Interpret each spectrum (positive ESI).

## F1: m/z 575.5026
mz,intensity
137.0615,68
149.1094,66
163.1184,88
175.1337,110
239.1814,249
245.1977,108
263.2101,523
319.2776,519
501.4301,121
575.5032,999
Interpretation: Best ion formula, uncertain: C37H67O4+. This scan alone may not settle the call. tR 15.4 min.

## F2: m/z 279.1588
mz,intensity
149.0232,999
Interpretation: Ion C16H23O4+, likely [M+H]+ of C16H22O4; structure open. Likely class: Benzene and substituted derivatives. tR 15.5 min.
Assigned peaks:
m/z 149.0232 C8H5O3+
Structure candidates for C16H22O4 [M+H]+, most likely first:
Diisobutyl phthalate, CC(C)COC(=O)c1ccccc1C(=O)OCC(C)C 0.29
Dibutyl phthalate, CCCCOC(=O)c1ccccc1C(=O)OCCCC 0.08
Octyl hydrogen phthalate, CCCCCCCCOC(=O)c1ccccc1C(=O)O 0.05
something else 0.58

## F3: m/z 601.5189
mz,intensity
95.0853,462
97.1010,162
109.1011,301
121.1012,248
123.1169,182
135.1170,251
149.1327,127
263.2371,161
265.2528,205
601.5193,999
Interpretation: Ion C39H69O4+, likely [M+H-H2O]+ of C39H70O5; structure open. tR 15.5 min.
Assigned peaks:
m/z 601.5193 precursor
m/z 265.2528 C18H33O+
m/z 263.2371 C18H31O+
m/z 149.1327 C11H17+
m/z 135.1170 C10H15+
m/z 123.1169 C9H15+
m/z 121.1012 C9H13+
m/z 109.1011 C8H13+
m/z 97.1010 C7H13+
m/z 95.0853 C7H11+

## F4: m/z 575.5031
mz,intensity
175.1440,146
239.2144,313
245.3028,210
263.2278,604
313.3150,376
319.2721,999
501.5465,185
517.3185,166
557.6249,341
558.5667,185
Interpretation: Composition C37H67O4+; not identified further. This scan alone may not settle the call. Some main peaks are unassigned, so the spectrum may be mixed. tR 15.6 min.

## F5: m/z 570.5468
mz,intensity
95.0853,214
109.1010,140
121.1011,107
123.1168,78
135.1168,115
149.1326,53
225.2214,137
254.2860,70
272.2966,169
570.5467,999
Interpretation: By mass alone: 149.1326 C11H17+, 135.1168 C10H15+, 123.1168 C9H15+, 121.1011 C9H13+, 109.1010 C8H13+, 95.0853 C7H11+. tR 15.7 min.

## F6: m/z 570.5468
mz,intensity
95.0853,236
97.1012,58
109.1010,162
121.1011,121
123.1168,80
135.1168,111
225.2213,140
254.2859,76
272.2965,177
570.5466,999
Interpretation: By mass alone: 135.1168 C10H15+, 123.1168 C9H15+, 121.1011 C9H13+, 109.1010 C8H13+, 97.1012 C7H13+, 95.0853 C7H11+. tR 15.8 min.

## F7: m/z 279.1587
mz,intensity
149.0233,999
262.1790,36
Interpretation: Ion C16H23O4+, likely [M+H]+ of C16H22O4; structure open. Likely class: Benzene and substituted derivatives. tR 15.8 min.
Assigned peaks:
m/z 149.0233 C8H5O3+
Structure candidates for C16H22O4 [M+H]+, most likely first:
Dibutyl phthalate, CCCCOC(=O)c1ccccc1C(=O)OCCCC 0.27
Diisobutyl phthalate, CC(C)COC(=O)c1ccccc1C(=O)OCC(C)C 0.08
Octyl hydrogen phthalate, CCCCCCCCOC(=O)c1ccccc1C(=O)O 0.07
something else 0.58

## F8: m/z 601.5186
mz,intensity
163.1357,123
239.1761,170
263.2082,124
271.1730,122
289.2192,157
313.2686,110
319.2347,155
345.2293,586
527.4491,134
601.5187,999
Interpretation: Best ion formula, uncertain: C39H69O4+. Some main peaks are unassigned, so the spectrum may be mixed. tR 15.9 min.

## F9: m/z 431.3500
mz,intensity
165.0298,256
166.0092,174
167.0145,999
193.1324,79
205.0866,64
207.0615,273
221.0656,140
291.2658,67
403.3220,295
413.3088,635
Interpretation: Composition C28H47O3+; not identified further. This scan alone may not settle the call. Some main peaks are unassigned, so the spectrum may be mixed. tR 16.0 min.

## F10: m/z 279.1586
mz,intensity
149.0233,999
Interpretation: Ion C16H23O4+, likely [M+H]+ of C16H22O4; structure open. Likely class: Benzene and substituted derivatives. tR 16.0 min.
Assigned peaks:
m/z 149.0233 C8H5O3+
Structure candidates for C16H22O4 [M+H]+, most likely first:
Dibutyl phthalate, CCCCOC(=O)c1ccccc1C(=O)OCCCC 0.27
Diisobutyl phthalate, CC(C)COC(=O)c1ccccc1C(=O)OCC(C)C 0.07
Octyl hydrogen phthalate, CCCCCCCCOC(=O)c1ccccc1C(=O)O 0.06
something else 0.60

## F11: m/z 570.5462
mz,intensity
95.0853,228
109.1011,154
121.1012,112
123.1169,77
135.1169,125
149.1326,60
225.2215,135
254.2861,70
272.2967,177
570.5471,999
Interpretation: By mass alone: 149.1326 C11H17+, 135.1169 C10H15+, 123.1169 C9H15+, 121.1012 C9H13+, 109.1011 C8H13+, 95.0853 C7H11+. tR 16.1 min.

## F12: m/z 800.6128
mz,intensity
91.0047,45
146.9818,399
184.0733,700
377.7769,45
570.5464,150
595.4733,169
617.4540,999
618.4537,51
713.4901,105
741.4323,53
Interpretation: Ion C45H87NO8P+, likely [M+H]+ of C45H86NO8P; structure open. This scan alone may not settle the call. tR 16.1 min.
Assigned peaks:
m/z 617.4540 C34H66O7P+
m/z 595.4733 C35H66NO4P+•
m/z 570.5464 C35H72NO4+
m/z 184.0733 C5H15NO4P+

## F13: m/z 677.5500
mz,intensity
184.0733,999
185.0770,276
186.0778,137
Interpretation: Best ion formula, uncertain: C37H76N2O6P+. What was isolated is the M+2 isotope of that ion. tR 16.2 min.

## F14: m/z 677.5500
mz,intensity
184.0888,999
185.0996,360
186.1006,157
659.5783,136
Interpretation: Best ion formula, uncertain: C37H76N2O6P+. What was isolated is the M+2 isotope of that ion. tR 16.2 min.

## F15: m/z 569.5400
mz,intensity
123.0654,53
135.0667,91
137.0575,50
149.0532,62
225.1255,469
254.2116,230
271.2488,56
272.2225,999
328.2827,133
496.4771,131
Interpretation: By mass alone: 135.0667 C6H7N4+, 123.0654 C4H11O4+. tR 16.2 min.

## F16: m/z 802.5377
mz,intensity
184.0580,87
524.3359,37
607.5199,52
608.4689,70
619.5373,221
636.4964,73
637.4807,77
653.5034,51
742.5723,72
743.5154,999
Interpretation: Best ion formula, uncertain: C44H78NNaO8P+. This scan alone may not settle the call. tR 16.4 min.

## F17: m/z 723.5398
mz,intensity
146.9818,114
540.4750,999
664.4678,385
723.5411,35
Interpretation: A weak lead: SM 34:2;O2, C39H77N2O6P, [M+Na]+. tR 16.6 min.
Assigned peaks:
m/z 723.5411 precursor
m/z 664.4678 C36H68NNaO6P+ (loss of C3H9N)
m/z 146.9818 C2H5NaO4P+

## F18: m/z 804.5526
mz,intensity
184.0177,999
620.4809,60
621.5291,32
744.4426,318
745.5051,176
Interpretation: Best ion formula, uncertain: C46H79NO8P+. This scan alone may not settle the call. Some main peaks are unassigned, so the spectrum may be mixed. tR 16.6 min.

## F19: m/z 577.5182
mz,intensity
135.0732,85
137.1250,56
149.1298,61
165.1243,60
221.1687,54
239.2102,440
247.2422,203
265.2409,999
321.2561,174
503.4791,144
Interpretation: Best ion formula, uncertain: C37H69O4+. tR 16.8 min.

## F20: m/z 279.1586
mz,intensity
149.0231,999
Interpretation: Ion C16H23O4+, likely [M+H]+ of C16H22O4; structure open. Likely class: Benzene and substituted derivatives. tR 16.9 min.
Assigned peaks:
m/z 149.0231 C8H5O3+
Structure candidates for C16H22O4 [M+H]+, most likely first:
Dibutyl phthalate, CCCCOC(=O)c1ccccc1C(=O)OCCCC 0.30
Diisobutyl phthalate, CC(C)COC(=O)c1ccccc1C(=O)OCC(C)C 0.06
Octyl hydrogen phthalate, CCCCCCCCOC(=O)c1ccccc1C(=O)O 0.05
something else 0.59

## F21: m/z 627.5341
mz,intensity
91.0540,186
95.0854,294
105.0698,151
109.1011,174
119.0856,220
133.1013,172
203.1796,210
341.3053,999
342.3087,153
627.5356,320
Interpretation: Best ion formula, uncertain: C41H71O4+. tR 17.1 min.
Assigned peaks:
m/z 627.5356 precursor
m/z 341.3053 C21H41O3+
m/z 203.1796 C15H23+
m/z 133.1013 C10H13+
m/z 119.0856 C9H11+
m/z 109.1011 C8H13+
m/z 105.0698 C8H9+
m/z 95.0854 C7H11+
m/z 91.0540 C7H7+

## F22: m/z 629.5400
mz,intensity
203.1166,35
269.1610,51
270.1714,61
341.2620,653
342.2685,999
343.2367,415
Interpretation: Best ion formula, uncertain: C41H71O4+. What was isolated is the M+2 isotope of that ion. tR 17.2 min.

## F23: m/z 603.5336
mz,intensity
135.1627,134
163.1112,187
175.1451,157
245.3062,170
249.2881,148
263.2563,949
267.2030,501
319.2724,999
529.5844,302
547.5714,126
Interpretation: Best ion formula, uncertain: C39H71O4+. Some main peaks are unassigned, so the spectrum may be mixed. tR 17.5 min.

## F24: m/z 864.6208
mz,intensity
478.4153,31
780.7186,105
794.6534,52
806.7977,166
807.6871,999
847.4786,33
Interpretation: Best ion formula, uncertain: C46H90NO11S+. This scan alone may not settle the call. Some main peaks are unassigned, so the spectrum may be mixed. tR 17.5 min.

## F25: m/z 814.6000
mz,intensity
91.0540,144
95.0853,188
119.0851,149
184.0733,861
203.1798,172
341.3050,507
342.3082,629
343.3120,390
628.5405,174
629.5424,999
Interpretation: By mass alone: 119.0851 C9H11+, 95.0853 C7H11+, 91.0540 C7H7+. tR 17.6 min.

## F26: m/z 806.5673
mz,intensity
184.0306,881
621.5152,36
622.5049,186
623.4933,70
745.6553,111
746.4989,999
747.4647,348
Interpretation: Best ion formula, uncertain: C46H81NO8P+. This scan alone may not settle the call. Some main peaks are unassigned, so the spectrum may be mixed. tR 17.7 min.

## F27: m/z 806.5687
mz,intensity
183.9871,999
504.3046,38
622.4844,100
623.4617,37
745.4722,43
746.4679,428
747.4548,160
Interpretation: Best ion formula, uncertain: C46H81NO8P+. tR 18.0 min.

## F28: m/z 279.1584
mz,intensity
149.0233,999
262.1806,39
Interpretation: Ion C16H23O4+, likely [M+H]+ of C16H22O4; structure open. Likely class: Benzene and substituted derivatives. tR 18.2 min.
Assigned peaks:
m/z 149.0233 C8H5O3+
Structure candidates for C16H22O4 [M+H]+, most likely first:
Dibutyl phthalate, CCCCOC(=O)c1ccccc1C(=O)OCCCC 0.27
Diisobutyl phthalate, CC(C)COC(=O)c1ccccc1C(=O)OCC(C)C 0.07
Octyl hydrogen phthalate, CCCCCCCCOC(=O)c1ccccc1C(=O)O 0.07
something else 0.59

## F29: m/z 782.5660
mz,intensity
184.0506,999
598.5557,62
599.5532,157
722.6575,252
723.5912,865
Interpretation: Best ion formula, uncertain: C44H81NO8P+. This scan alone may not settle the call. tR 19.1 min.

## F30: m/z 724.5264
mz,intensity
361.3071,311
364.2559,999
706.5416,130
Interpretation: Best ion formula, uncertain: C41H75NO7P+. This scan alone may not settle the call. tR 20.2 min.

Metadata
Sample origin: Homo sapiens
Mass spectrometer: LTQ Velos ETD
Study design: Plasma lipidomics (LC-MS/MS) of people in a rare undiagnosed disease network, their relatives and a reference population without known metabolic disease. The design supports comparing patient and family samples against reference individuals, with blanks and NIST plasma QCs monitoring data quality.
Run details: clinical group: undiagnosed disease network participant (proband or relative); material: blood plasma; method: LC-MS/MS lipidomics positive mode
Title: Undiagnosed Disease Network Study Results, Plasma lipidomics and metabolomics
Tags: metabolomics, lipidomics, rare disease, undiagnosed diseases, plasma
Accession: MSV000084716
